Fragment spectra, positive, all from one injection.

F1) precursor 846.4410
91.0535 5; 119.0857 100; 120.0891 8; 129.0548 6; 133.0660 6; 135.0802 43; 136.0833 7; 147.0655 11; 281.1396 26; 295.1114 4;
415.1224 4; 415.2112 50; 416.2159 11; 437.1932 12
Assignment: Ion formula probably C48H64NO12+. This ion alone may not settle the call. Retention time: 185 s.
Peak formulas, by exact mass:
- 91.0535: C7H7+
- 119.0857: C9H11+
- 129.0548: C6H9O3+
- 135.0802: C9H11O+
- 147.0655: C6H11O4+
- 281.1396: C15H21O5+
- 415.2112: C24H31O6+

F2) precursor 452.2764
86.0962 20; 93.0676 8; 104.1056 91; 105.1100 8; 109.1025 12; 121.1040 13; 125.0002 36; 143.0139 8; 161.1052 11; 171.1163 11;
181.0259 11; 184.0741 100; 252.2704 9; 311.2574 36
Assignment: Ion formula probably C21H43NO7P+. Likely class: Glycerophospholipids. Retention time: 190 s.
Peak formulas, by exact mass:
- 86.0962: C5H12N+
- 125.0002: C2H6O4P+
- 171.1163: C13H15+
- 181.0259: C5H10O5P+
- 184.0741: C5H15NO4P+
- 311.2574: C19H35O3+

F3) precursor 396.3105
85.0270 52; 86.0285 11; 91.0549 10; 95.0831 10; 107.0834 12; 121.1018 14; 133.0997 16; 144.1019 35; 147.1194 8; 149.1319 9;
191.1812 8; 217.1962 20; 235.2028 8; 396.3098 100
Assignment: Composition C23H42NO4+; not identified further. This scan alone may not settle the call. Retention time: 191 s.

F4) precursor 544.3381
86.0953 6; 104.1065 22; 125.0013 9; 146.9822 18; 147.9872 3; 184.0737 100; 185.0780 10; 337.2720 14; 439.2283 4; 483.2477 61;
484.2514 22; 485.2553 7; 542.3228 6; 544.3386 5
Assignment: Probably LPC 20:4, C28H50NO7P, as [M+H]+. Retention time: 203 s.
Peak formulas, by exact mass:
- 104.1065: C5H14NO+
- 184.0737: C5H15NO4P+
- 337.2720: C21H37O3+
- 544.3386: precursor

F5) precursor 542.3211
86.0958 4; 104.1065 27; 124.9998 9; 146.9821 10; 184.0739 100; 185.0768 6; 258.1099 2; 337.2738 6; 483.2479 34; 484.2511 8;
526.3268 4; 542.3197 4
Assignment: Ion formula probably C26H50NNaO7P+. Likely class: Glycerophospholipids. Retention time: 204 s.
Peak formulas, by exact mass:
- 86.0958: C5H12N+
- 104.1065: C5H14NO+
- 146.9821: C2H5NaO4P+
- 337.2738: C21H37O3+
- 483.2479: C23H41NaO7P+ (loss of C3H9N)
- 542.3197: precursor

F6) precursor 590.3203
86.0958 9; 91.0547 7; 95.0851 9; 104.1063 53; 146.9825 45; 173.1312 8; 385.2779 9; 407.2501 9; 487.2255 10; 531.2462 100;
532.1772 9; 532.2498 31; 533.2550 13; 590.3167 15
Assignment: Tentatively the lipid LPC 22:6 (C30H50NO7P, [M+Na]+). Retention time: 206 s.
Peak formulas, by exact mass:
- 86.0958: C5H12N+
- 91.0547: C7H7+
- 95.0851: C7H11+
- 104.1063: C5H14NO+
- 146.9825: C2H5NaO4P+
- 531.2462: C27H41NaO7P+ (loss of C3H9N)
- 590.3167: precursor

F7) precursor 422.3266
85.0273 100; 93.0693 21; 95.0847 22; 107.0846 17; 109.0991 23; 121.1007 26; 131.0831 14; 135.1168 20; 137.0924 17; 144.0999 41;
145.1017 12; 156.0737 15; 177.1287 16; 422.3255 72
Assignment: Composition C25H44NO4+; not identified further. This scan alone may not settle the call. Retention time: 207 s.

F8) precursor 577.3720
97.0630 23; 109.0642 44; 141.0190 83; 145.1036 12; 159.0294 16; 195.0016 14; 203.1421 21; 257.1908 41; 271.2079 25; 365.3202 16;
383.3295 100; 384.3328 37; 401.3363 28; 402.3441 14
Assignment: Composition C33H53O8+; not identified further. This scan alone may not settle the call. Retention time: 213 s.
Peak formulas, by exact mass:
- 109.0642: C7H9O+
- 141.0190: C6H5O4+
- 159.0294: C6H7O5+
- 203.1421: C14H19O+
- 257.1908: C18H25O+
- 365.3202: C27H41+
- 383.3295: C27H43O+
Structure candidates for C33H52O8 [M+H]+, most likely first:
- 1-Hydroxyvitamin D3 3-glucopyranoside, C=C1C(=CC=C2CCCC3(C)C2CCC3C(C)CCCC(C)C)CC(OC2OC(C(=O)O)C(O)C(O)C2O)CC1O 0.12
- not listed 0.88

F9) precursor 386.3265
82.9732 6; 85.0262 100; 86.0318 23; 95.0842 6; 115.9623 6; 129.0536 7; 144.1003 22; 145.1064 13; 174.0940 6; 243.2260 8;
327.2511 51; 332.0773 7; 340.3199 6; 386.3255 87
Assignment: Ion formula probably C22H44NO4+. Some main peaks are unassigned, so the spectrum may be mixed. Retention time: 213 s.

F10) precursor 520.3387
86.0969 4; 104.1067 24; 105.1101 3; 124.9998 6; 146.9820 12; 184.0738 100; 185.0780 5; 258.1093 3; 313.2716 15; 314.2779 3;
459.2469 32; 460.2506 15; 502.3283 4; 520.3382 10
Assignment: Tentatively the lipid LPC 18:2 (C26H50NO7P, [M+H]+). Retention time: 214 s.
Peak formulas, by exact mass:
- 86.0969: C5H12N+
- 104.1067: C5H14NO+
- 124.9998: C2H6O4P+
- 184.0738: C5H15NO4P+
- 502.3283: C26H49NO6P+ (loss of H2O)
- 520.3382: precursor

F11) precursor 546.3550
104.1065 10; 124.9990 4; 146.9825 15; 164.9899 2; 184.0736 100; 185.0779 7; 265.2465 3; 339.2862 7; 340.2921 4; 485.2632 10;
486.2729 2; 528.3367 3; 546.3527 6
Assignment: Probably LPC 20:3, C28H52NO7P, as [M+H]+. This scan alone may not settle the call. Retention time: 220 s.
Peak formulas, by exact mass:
- 104.1065: C5H14NO+
- 124.9990: C2H6O4P+
- 184.0736: C5H15NO4P+
- 546.3527: precursor

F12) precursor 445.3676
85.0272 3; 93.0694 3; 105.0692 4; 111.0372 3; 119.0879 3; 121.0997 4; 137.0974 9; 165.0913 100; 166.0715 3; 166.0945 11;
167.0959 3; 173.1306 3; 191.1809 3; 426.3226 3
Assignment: Ion C29H49O3+, likely [M+H]+ of C29H48O3; structure open. This scan alone may not settle the call. Retention time: 222 s.
Peak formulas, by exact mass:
- 165.0913: C10H13O2+

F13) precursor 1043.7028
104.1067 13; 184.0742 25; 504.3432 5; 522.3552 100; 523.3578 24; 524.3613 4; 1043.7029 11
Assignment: Composition C52H105N2O14P2+; not identified further. Some main peaks are unassigned, so the spectrum may be mixed. Retention time: 228 s.

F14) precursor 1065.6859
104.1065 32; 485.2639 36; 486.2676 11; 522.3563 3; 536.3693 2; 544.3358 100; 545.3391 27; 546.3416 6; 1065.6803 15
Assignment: Composition C52H104N2NaO14P2+; not identified further. Some main peaks are unassigned, so the spectrum may be mixed. Retention time: 228 s.

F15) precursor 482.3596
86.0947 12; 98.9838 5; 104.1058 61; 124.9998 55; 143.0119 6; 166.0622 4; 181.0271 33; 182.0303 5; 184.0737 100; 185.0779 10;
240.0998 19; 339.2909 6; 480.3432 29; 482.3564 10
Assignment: Probably LPC O-16:0, C24H52NO6P, as [M+H]+. Retention time: 230 s.
Peak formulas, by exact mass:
- 98.9838: H4O4P+
- 124.9998: C2H6O4P+
- 166.0622: C5H13NO3P+
- 184.0737: C5H15NO4P+
- 240.0998: C8H19NO5P+
- 339.2909: C21H39O3+
- 482.3564: precursor

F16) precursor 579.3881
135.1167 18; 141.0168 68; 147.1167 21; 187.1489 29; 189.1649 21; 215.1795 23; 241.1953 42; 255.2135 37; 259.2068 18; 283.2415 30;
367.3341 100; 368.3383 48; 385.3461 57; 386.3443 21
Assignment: Composition C33H55O8+; not identified further. Retention time: 236 s.

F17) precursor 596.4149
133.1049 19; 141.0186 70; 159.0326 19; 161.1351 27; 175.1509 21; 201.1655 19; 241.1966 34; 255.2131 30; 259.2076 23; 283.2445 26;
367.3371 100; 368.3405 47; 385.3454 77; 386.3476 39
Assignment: Ion formula probably C33H58NO8+. This scan alone may not settle the call. Retention time: 236 s.

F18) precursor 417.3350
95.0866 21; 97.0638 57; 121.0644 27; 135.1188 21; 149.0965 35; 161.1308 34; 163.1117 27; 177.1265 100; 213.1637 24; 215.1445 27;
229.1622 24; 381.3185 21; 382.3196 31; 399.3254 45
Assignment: Composition C27H45O3+; not identified further. This scan alone may not settle the call. Retention time: 237 s.
Peak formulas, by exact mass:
- 97.0638: C6H9O+
- 121.0644: C8H9O+
- 149.0965: C10H13O+
- 163.1117: C11H15O+
- 177.1265: C12H17O+
- 213.1637: C16H21+
- 399.3254: C27H43O2+ (loss of H2O)
Structure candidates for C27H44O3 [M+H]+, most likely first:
- Calcitriol, C=C1C(=CC=C2CCCC3(C)C2CCC3C(C)CCCC(C)(C)O)CC(O)CC1O 0.30
- Secalciferol, C=C1CCC(O)CC1=CC=C1CCCC2(C)C1CCC2C(C)CCC(O)C(C)(C)O 0.19
- Tacalcitol, C=C1C(=CC=C2CCCC3(C)C2CCC3C(C)CCC(O)C(C)C)CC(O)CC1O 0.08
- not listed 0.43

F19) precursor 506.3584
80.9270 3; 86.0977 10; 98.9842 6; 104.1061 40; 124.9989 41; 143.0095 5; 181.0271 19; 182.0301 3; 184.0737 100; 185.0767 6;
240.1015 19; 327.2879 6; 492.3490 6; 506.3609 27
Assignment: Probably LPC O-18:2, C26H52NO6P, as [M+H]+. This scan alone may not settle the call. Retention time: 240 s.
Peak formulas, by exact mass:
- 98.9842: H4O4P+
- 104.1061: C5H14NO+
- 124.9989: C2H6O4P+
- 143.0095: C2H8O5P+
- 184.0737: C5H15NO4P+
- 327.2879: C20H39O3+
- 506.3609: precursor

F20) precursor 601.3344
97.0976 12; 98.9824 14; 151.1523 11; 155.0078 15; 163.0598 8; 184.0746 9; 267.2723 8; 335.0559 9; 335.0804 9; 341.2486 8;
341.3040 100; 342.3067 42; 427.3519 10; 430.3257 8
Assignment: Probably LPI 18:0, C27H53O12P, as [M+H]+. Retention time: 246 s.

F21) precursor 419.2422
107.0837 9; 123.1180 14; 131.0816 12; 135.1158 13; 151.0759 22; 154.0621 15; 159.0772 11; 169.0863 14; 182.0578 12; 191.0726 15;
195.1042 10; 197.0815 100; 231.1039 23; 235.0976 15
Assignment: Composition C24H35O6+; not identified further. This scan alone may not settle the call. Retention time: 247 s.
Peak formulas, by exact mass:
- 135.1158: C10H15+
- 151.0759: C9H11O2+
- 154.0621: C8H10O3+•
- 169.0863: C9H13O3+
- 182.0578: C9H10O4+•
- 197.0815: C10H13O4+
- 235.0976: C13H15O4+

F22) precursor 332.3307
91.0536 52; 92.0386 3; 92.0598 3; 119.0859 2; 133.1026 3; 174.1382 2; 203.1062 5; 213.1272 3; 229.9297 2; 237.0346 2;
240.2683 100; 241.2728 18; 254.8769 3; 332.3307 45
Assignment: Composition C23H42N+; not identified further. Likely class: Benzene and substituted derivatives. This scan alone may not settle the call. Retention time: 247 s.
Peak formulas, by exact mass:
- 91.0536: C7H7+
- 240.2683: C16H34N+ (loss of C7H8)
- 332.3307: precursor

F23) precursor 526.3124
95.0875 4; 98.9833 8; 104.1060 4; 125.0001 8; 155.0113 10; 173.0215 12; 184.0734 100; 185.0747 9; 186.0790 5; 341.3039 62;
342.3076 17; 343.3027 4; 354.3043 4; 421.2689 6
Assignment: Tentatively the lipid LPS 18:0 (C24H48NO9P, [M+H]+). Retention time: 249 s.
Peak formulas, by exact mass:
- 98.9833: H4O4P+
- 125.0001: C2H6O4P+
- 173.0215: C3H10O6P+
- 184.0734: C5H15NO4P+
- 341.3039: C21H41O3+
- 421.2689: C21H42O6P+

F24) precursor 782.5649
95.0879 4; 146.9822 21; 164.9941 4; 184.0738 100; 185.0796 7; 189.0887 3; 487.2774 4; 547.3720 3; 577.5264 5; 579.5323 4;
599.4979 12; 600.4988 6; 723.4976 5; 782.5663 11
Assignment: Ion formula probably C42H82NNaO8P+. Likely class: Glycerophospholipids. Retention time: 257 s.
Peak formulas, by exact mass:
- 146.9822: C2H5NaO4P+
- 782.5663: precursor

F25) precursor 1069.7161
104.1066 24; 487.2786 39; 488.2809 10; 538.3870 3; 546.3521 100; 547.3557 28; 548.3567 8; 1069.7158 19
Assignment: Composition C52H108N2NaO14P2+; not identified further. Some main peaks are unassigned, so the spectrum may be mixed. Retention time: 260 s.

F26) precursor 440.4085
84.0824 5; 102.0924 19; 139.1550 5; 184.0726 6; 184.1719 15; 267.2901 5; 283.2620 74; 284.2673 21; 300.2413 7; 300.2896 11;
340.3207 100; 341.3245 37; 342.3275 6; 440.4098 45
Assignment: Ion formula probably C27H54NO3+. This scan alone may not settle the call. Retention time: 260 s.
Peak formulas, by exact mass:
- 283.2620: C18H35O2+
- 300.2896: C18H38NO2+
- 340.3207: C21H42NO2+
- 440.4098: precursor

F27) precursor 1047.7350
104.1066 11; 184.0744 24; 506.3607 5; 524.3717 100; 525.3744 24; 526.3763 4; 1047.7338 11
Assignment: Composition C52H109N2O14P2+; not identified further. Some main peaks are unassigned, so the spectrum may be mixed. Retention time: 261 s.

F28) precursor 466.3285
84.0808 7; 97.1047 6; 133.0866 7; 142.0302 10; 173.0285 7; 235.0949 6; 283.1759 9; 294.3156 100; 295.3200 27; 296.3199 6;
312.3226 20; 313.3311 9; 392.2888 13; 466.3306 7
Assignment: Probably LPE O-18:1, C23H48NO6P, as [M+H]+. This scan alone may not settle the call. Retention time: 267 s.
Peak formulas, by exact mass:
- 84.0808: C5H10N+
- 294.3156: C20H40N+
- 466.3306: precursor

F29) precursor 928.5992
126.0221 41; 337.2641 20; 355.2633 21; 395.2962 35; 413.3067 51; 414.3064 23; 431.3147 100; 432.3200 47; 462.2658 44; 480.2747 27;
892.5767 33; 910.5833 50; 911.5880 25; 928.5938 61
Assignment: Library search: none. Formula: undetermined. Losses from the precursor: 2 H2O to 892.5767. Retention time: 268 s.

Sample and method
Sample origin: Mus musculus
Mass spectrometer: impact
Material: feces
Genotype: ApoE knockout
Project: ApoE-Knockout Mice Hypoxia Antibiotics
Keywords: Fecal, Mouse, Hypoxia
MassIVE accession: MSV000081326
